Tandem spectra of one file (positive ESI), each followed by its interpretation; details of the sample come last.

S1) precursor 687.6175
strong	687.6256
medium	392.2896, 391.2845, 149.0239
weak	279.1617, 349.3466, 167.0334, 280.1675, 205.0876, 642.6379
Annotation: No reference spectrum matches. Formula candidates: C40H84N2O4P+ 0.12. Observed at 9.3 min.

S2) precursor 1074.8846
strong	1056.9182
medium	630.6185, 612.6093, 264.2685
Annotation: Tentative composition C63H121NNaO10+. This ion alone may not settle the call. Observed at 9.9 min.

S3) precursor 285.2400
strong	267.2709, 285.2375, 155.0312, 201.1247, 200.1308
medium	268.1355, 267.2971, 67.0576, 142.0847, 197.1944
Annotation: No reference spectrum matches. Formula: undetermined. Observed at 2.3 min.

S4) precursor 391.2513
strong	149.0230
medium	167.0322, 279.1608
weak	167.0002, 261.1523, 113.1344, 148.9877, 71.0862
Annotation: Tentative composition C20H39O5S+. The call may need more than this one scan. Observed at 2.3 min.

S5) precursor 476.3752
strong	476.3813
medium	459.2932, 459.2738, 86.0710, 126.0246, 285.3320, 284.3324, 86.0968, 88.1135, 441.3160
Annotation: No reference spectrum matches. Formula: undetermined. Fragments with one fitting formula: 86.0968 C5H12N+. Observed at 4.3 min.

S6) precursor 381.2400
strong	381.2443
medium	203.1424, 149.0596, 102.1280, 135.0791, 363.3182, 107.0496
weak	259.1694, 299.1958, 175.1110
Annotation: Tentative composition C25H33O3+. This scan alone may not settle the call. Observed at 2.2 min.

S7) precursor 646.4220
strong	646.4225 [precursor]
medium	368.3896 [C24H50NO+], 587.3425 [C29H57KO7P+], 368.4205
weak	611.4750, 104.1056, 279.1631, 629.4738, 256.2975, 368.3416
Annotation: Likely the lipid LPC 24:0 (C32H66NO7P, [M+K]+). This ion alone may not settle the call. Observed at 5.2 min.

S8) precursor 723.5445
strong	723.5418 [precursor]
medium	664.4669 [C36H68NNaO6P+], 540.4756
Annotation: A weak lead: SM 34:2;O2, C39H77N2O6P, [M+Na]+. Observed at 5.2 min.

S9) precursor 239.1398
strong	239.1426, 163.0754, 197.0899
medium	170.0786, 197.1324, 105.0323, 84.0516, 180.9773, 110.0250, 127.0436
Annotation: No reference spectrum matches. Formula: undetermined. Observed at 11.4 min.

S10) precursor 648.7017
strong	648.7053 [precursor]
medium	631.6759 [C44H87O+]
weak	338.3770 [C23H48N+], 264.2708, 340.3897, 630.6078, 613.6603, 618.6121, 354.3772, 630.6281
Annotation: Tentative composition C44H90NO+. This scan alone may not settle the call. Observed at 11.2 min.

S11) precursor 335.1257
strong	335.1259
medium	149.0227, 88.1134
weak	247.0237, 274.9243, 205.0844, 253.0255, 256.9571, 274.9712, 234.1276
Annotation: Ion formula C19H20NaO4+; adduct and structure open. This ion alone may not settle the call. Observed at 12.2 min.

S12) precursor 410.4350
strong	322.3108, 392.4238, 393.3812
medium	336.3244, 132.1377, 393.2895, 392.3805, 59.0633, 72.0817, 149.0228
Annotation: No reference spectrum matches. Formula: undetermined. Losses from the precursor: H2O to 392.4238. Fragments with one fitting formula: 132.1377 C7H18NO+, 72.0817 C4H10N+. Observed at 5.2 min.

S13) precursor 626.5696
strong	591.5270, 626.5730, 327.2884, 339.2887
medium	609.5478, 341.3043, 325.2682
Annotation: Ion formula C38H76NO5+; adduct and structure open. Observed at 8.2 min.

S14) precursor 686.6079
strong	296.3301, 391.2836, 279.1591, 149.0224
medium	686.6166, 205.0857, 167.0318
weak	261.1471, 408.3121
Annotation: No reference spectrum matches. Formula candidates: C44H80NO4+ 0.85. If C44H80NO4+: assigned ions: 391.2836 C24H39O4+, 296.3301 C20H42N+, 279.1591 C16H23O4+, 205.0857 C12H13O3+, 149.0224 C8H5O3+. Observed at 3.6 min.

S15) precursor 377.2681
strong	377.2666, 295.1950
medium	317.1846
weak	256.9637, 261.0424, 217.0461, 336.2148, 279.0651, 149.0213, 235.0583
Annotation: Tentative composition C21H38NaO4+. This ion alone may not settle the call. Observed at 2.2 min.

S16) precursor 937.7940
strong	937.7899 [precursor]
medium	852.7164 [C58H94NO3+]
weak	901.6943, 59.0615, 852.6717, 850.8160, 851.7261, 920.7859, 901.7575, 877.5927
Annotation: Tentative composition C59H105N2O6+. This ion alone may not settle the call. Observed at 10.1 min.

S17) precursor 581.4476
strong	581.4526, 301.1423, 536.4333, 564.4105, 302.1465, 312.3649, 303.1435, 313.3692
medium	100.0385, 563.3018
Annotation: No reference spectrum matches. Formula: undetermined. Fragments with one fitting formula: 100.0385 C4H6NO2+. Observed at 5.3 min.

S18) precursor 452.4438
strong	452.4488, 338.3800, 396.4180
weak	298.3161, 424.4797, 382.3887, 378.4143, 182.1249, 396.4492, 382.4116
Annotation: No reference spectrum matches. Formula candidates: C29H58NO2+ 0.24. Observed at 8.2 min.

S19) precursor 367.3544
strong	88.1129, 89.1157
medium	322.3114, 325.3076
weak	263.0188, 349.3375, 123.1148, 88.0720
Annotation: Tentative composition C24H47O2+. Much of the strong signal is not assigned to this ion. Observed at 2.8 min.

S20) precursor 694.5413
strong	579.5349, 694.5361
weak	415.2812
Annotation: Ion formula C37H77NO8P+; adduct and structure open. Observed at 12.5 min.

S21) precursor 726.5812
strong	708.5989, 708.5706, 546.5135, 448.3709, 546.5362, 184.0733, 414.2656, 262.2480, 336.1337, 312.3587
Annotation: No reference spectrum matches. Formula: undetermined. Losses from the precursor: H2O to 708.5706, C6H12O6 to 546.5135. Observed at 5.2 min.

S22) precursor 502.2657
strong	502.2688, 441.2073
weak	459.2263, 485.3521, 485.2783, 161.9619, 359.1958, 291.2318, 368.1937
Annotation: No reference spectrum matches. Formula candidates: C28H40NO5S+ 0.10. Observed at 2.2 min.

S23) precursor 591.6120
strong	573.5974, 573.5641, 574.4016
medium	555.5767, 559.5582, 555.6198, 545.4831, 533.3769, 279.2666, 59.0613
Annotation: Likely inorganic or metal-containing ion. Observed at 9.1 min.

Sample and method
Organism or sample type: Mus musculus
Material: dorsal root ganglia
Treatment: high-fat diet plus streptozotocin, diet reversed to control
Strain: C57BL/6
Time: 24 weeks of age
Data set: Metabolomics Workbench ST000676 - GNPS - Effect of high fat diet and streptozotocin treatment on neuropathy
